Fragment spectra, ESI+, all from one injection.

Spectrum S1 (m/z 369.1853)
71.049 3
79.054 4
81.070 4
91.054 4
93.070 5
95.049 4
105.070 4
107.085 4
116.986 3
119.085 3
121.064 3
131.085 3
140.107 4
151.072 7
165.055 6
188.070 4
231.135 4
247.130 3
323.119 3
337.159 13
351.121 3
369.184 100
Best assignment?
C13H26N6NaO5+; most likely C13H26N6O5 as [M+Na]+. No structure assigned. This ion alone may not settle the call. It comes off at 228 s.
Peaks: 71.049 C4H7O+; 79.054 C6H7+; 81.070 C6H9+; 91.054 C7H7+; 93.070 C7H9+; 95.049 C6H7O+; 105.070 C8H9+; 107.085 C8H11+; 119.085 C9H11+; 121.064 C8H9O+; 140.107 C8H14NO+; 165.055 C9H9O3+; 231.135 C11H15N6+; 247.130 C11H15N6O+; 337.159 C12H22N6NaO4+ (loss of CH4O); 369.184 precursor

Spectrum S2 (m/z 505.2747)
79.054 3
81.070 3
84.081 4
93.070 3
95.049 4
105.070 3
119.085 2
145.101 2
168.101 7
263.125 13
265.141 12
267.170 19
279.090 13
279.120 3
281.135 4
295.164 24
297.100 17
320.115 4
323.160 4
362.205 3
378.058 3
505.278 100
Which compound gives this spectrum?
By mass alone: 145.101 C11H13+, 119.085 C9H11+, 105.070 C8H9+, 95.049 C6H7O+, 93.070 C7H9+, 84.081 C5H10N+, 81.070 C6H9+, 79.054 C6H7+. Often a marker: 84.081 (lysine or pipecolate immonium); isomers are possible. Formula: undetermined. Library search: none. It comes off at 228 s.

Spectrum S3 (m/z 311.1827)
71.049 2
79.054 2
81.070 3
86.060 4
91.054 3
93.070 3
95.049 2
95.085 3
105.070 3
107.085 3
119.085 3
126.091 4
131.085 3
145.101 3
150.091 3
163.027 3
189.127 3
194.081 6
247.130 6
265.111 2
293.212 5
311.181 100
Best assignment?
By mass alone: 150.091 C9H12NO+, 145.101 C11H13+, 131.085 C10H11+, 126.091 C7H12NO+, 119.085 C9H11+, 107.085 C8H11+, 105.070 C8H9+, 95.085 C7H11+, 95.049 C6H7O+, 93.070 C7H9+, 91.054 C7H7+, 86.060 C4H8NO+, 81.070 C6H9+, 79.054 C6H7+, 71.049 C4H7O+. Often a marker: 91.054 (benzyl or tropylium); isomers are possible. Formula: undetermined. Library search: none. It comes off at 218 s.

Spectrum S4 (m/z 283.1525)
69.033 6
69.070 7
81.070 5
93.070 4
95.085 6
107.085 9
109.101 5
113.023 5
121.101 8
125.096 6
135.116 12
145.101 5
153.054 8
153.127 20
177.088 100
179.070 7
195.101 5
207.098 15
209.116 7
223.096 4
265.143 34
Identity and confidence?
Tentative composition C15H23O5+. This scan alone may not settle the call. Much of the strong signal is not assigned to this ion. It comes off at 230 s.

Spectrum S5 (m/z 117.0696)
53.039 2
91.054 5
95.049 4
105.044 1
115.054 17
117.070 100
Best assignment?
The ion is C9H9+. It comes off at 217 s.

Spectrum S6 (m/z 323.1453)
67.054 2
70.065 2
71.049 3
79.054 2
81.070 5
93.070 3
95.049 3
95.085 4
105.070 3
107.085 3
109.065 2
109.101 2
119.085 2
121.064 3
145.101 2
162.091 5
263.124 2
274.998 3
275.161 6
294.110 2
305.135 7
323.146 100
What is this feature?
Precursor loses H2O to 305.135, C2H4O2 to 263.124. By mass alone: 145.101 C11H13+, 121.064 C8H9O+, 119.085 C9H11+, 109.101 C8H13+, 109.065 C7H9O+, 107.085 C8H11+, 105.070 C8H9+, 95.085 C7H11+, 95.049 C6H7O+, 93.070 C7H9+, 81.070 C6H9+, 79.054 C6H7+, 71.049 C4H7O+, 70.065 C4H8N+, 67.054 C5H7+. Often a marker: 70.065 (proline immonium); isomers are possible. Formula: undetermined. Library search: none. It comes off at 228 s.

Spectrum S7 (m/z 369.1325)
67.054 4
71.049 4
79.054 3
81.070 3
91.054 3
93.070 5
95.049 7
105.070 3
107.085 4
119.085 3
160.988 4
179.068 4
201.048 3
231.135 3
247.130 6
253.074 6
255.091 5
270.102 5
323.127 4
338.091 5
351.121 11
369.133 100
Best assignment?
Tentative composition C21H21O6+. This spectrum alone may not be enough to confirm it. It comes off at 213 s.
Peaks: 67.054 C5H7+; 71.049 C4H7O+; 79.054 C6H7+; 81.070 C6H9+; 91.054 C7H7+; 93.070 C7H9+; 95.049 C6H7O+; 105.070 C8H9+; 107.085 C8H11+; 119.085 C9H11+; 270.102 C20H14O+•; 323.127 C20H19O4+ (loss of CH2O2); 351.121 C21H19O5+ (loss of H2O); 369.133 precursor

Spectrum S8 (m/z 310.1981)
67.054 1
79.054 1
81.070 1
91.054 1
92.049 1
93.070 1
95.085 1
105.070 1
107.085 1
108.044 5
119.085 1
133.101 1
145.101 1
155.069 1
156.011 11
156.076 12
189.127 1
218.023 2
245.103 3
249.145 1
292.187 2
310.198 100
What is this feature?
Tentative composition C15H29NNaO4+. This ion alone may not settle the call. It comes off at 232 s.

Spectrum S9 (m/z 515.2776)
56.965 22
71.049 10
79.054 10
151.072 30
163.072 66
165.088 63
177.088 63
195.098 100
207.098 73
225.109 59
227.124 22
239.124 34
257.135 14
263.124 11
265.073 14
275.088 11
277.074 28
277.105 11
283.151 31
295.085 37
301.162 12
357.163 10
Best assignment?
By mass alone: 79.054 C6H7+, 71.049 C4H7O+. Formula: undetermined. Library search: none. It comes off at 215 s.

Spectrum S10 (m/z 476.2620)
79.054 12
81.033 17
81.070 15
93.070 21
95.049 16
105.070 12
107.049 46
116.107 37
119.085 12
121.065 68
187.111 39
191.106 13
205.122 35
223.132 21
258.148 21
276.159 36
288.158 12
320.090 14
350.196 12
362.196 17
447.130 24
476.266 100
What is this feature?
Tentative formulas, best first: C26H38NO7+, score 0.63. If C26H38NO7+: assigned ions: 362.196 C20H28NO5+, 350.196 C19H28NO5+, 288.158 C17H22NO3+, 276.159 C16H22NO3+, 258.148 C16H20NO2+, 223.132 C13H19O3+, 205.122 C13H17O2+, 191.106 C12H15O2+, 187.111 C13H15O+, 121.065 C8H9O+, 119.085 C9H11+, 107.049 C7H7O+, 105.070 C8H9+, 95.049 C6H7O+, 93.070 C7H9+, 81.070 C6H9+, 81.033 C5H5O+, 79.054 C6H7+. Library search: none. It comes off at 218 s.

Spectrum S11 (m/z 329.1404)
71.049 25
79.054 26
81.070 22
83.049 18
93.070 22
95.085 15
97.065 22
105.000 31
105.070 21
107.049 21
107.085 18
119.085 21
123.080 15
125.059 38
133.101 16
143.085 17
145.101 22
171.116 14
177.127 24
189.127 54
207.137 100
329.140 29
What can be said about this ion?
C16H25O5S+; most likely C16H24O5S as [M+H]+. No structure assigned. It comes off at 222 s.
Peaks: 71.049 C4H7O+; 79.054 C6H7+; 81.070 C6H9+; 83.049 C5H7O+; 93.070 C7H9+; 95.085 C7H11+; 97.065 C6H9O+; 105.000 C3H5O2S+; 105.070 C8H9+; 107.049 C7H7O+; 107.085 C8H11+; 119.085 C9H11+; 123.080 C8H11O+; 125.059 C7H9O2+; 133.101 C10H13+; 143.085 C11H11+; 145.101 C11H13+; 171.116 C13H15+; 177.127 C12H17O+; 189.127 C13H17O+; 207.137 C13H19O2+; 329.140 precursor

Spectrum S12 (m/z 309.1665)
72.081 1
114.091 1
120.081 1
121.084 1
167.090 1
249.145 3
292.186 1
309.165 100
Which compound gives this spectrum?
Precursor loses C2H4O2 to 249.145. By mass alone: 120.081 C8H10N+, 114.091 C6H12NO+, 72.081 C4H10N+. Often a marker: 120.081 (phenylalanine immonium); isomers are possible. Formula: undetermined. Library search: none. It comes off at 229 s.

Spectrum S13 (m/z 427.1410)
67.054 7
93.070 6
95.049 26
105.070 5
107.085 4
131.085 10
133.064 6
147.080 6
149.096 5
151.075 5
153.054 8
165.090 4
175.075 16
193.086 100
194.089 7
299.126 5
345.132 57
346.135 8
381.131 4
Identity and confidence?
By mass alone: 153.054 C8H9O3+, 149.096 C10H13O+, 131.085 C10H11+, 95.049 C6H7O+, 93.070 C7H9+, 67.054 C5H7+. Formula: undetermined. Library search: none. It comes off at 233 s.

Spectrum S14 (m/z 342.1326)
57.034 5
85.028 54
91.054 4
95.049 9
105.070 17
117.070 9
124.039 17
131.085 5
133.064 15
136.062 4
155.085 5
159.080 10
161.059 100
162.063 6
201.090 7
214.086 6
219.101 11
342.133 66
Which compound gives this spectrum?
Tentative formulas, best first: C19H20NO5+, score 0.87. If C19H20NO5+: fragment formulas: 219.101 C13H15O3+, 214.086 C13H12NO2+, 201.090 C13H13O2+, 161.059 C10H9O2+, 159.080 C11H11O+, 155.085 C12H11+, 133.064 C9H9O+, 131.085 C10H11+, 124.039 C6H6NO2+, 117.070 C9H9+, 105.070 C8H9+, 95.049 C6H7O+, 91.054 C7H7+, 85.028 C4H5O2+, 57.034 C3H5O+. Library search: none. It comes off at 217 s.

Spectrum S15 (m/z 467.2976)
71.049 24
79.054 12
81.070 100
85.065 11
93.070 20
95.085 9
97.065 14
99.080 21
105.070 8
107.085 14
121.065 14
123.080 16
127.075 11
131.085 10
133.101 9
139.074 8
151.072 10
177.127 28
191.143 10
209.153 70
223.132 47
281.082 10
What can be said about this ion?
Tentative composition C26H43O7+. This scan alone may not settle the call. It comes off at 222 s.
Peaks: 71.049 C4H7O+; 79.054 C6H7+; 81.070 C6H9+; 85.065 C5H9O+; 93.070 C7H9+; 95.085 C7H11+; 97.065 C6H9O+; 99.080 C6H11O+; 105.070 C8H9+; 107.085 C8H11+; 121.065 C8H9O+; 123.080 C8H11O+; 127.075 C7H11O2+; 131.085 C10H11+; 133.101 C10H13+; 139.074 C8H11O2+; 177.127 C12H17O+; 191.143 C13H19O+; 209.153 C13H21O2+; 223.132 C13H19O3+

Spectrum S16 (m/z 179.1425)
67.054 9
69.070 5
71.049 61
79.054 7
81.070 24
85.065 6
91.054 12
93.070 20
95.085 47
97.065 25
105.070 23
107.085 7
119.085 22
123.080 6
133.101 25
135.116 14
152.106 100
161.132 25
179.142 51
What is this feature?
C12H19O+; most likely C12H18O as [M+H]+. No structure assigned. It comes off at 221 s.
Chance of each structure for C12H18O [M+H]+: 6-cyclohexylhexa-3,5-dien-2-one, CC(=O)C=CC=CC1CCCCC1: 0.26; 1-(1,2,3,4,5,6,7,8-octahydronaphthalen-2-yl)ethanone, CC(=O)C1CCC2=C(CCCC2)C1: 0.04; none of these: 0.70
Peaks: 67.054 C5H7+; 69.070 C5H9+; 71.049 C4H7O+; 79.054 C6H7+; 81.070 C6H9+ (loss of C6H10O); 85.065 C5H9O+ (loss of C7H10); 91.054 C7H7+ (loss of C5H12O); 93.070 C7H9+ (loss of C5H10O); 95.085 C7H11+ (loss of C5H8O); 97.065 C6H9O+ (loss of C6H10); 105.070 C8H9+ (loss of C4H10O); 107.085 C8H11+ (loss of C4H8O); 119.085 C9H11+ (loss of C3H8O); 123.080 C8H11O+ (loss of C4H8); 133.101 C10H13+ (loss of C2H6O); 135.116 C10H15+ (loss of C2H4O); 161.132 C12H17+ (loss of H2O); 179.142 precursor

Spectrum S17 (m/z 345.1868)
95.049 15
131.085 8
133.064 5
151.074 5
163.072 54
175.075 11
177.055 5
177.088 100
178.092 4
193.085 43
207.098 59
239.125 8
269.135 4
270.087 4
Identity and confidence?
Tentative composition C15H30NaO7+. This ion alone may not settle the call. It comes off at 231 s.
Peaks: 95.049 C6H7O+; 131.085 C10H11+; 133.064 C9H9O+; 175.075 C11H11O2+; 239.125 C11H20NaO4+; 269.135 C12H22NaO5+ (loss of C3H8O2)

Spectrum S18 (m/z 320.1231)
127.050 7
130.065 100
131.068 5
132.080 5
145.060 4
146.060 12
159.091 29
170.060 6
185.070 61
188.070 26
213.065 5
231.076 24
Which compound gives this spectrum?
[M+H]+ of C15H17N3O5; a weak lead is COC(=O)NCC(=O)NC(Cc1c[nH]c2ccccc12)C(=O)O or something close to it. It comes off at 219 s.
Peaks: 127.050 C5H7N2O2+; 130.065 C9H8N+; 132.080 C9H10N+; 145.060 C5H9N2O3+; 146.060 C9H8NO+; 159.091 C10H11N2+; 170.060 C11H8NO+; 185.070 C11H9N2O+; 188.070 C11H10NO2+; 213.065 C12H9N2O2+; 231.076 C12H11N2O3+ (loss of C3H7NO2)

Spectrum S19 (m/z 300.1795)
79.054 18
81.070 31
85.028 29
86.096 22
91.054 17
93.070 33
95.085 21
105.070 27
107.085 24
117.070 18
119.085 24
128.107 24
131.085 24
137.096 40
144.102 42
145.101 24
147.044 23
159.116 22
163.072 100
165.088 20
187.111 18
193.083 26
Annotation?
The ion is C15H26NO5+. It comes off at 218 s.
Peaks: 79.054 C6H7+; 81.070 C6H9+; 85.028 C4H5O2+; 91.054 C7H7+; 93.070 C7H9+; 95.085 C7H11+; 105.070 C8H9+; 107.085 C8H11+; 117.070 C9H9+; 119.085 C9H11+; 131.085 C10H11+; 137.096 C9H13O+; 145.101 C11H13+; 147.044 C9H7O2+; 159.116 C12H15+; 187.111 C13H15O+

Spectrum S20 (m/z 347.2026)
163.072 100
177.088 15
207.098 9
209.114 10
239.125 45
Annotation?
Tentatively COCNc1nc(N(COC)COC)nc(N(COC)COC)n1 (C13H26N6O5, [M+H]+). It comes off at 227 s.
Chance of each structure for C13H26N6O5 [M+H]+: COCNc1nc(N(COC)COC)nc(N(COC)COC)n1: 0.67; none of these: 0.33
Peaks: 163.072 C6H7N6+; 177.088 C7H9N6+

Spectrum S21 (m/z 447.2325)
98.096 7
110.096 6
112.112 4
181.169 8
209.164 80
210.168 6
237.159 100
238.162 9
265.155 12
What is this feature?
By mass alone: 110.096 C7H12N+, 98.096 C6H12N+. Tentative formulas, best first: C20H35N2O9+, score 0.42. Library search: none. It comes off at 215 s.

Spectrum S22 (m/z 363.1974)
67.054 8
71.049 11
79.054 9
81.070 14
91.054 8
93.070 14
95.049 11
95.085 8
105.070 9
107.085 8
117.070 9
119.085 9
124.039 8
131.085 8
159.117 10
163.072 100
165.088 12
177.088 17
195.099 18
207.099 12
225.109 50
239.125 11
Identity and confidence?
C13H27N6O6+; most likely C13H26N6O6 as [M+H]+. No structure assigned. This scan alone may not settle the call. It comes off at 213 s.
Chance of each structure for C13H26N6O6 [M+H]+: COCN(CO)c1nc(N(CO)COC)nc(N(COC)COC)n1: 0.38; COCN(COC)c1nc(N(CO)CO)nc(N(COC)COC)n1: 0.17; COCN(CO)c1nc(N(COC)COC)nc(N(CO)C(C)O)n1: 0.03; none of these: 0.42
Peaks: 67.054 C5H7+; 71.049 C4H7O+; 79.054 C6H7+; 81.070 C6H9+; 91.054 C7H7+; 93.070 C7H9+; 95.049 C6H7O+; 95.085 C7H11+; 105.070 C8H9+; 107.085 C8H11+; 117.070 C9H9+; 119.085 C9H11+; 124.039 C6H6NO2+; 163.072 C6H7N6+; 165.088 C6H9N6+; 177.088 C7H9N6+; 195.099 C7H11N6O+; 239.125 C11H17N3O3+•

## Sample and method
Organism: Alternaria
MS platform: Q Exactive
Sample: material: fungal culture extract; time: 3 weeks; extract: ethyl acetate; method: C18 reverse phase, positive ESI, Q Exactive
Data set: Chemical and Genetic Fungal Diversity
Tags: LCMS, ALTERNARIA
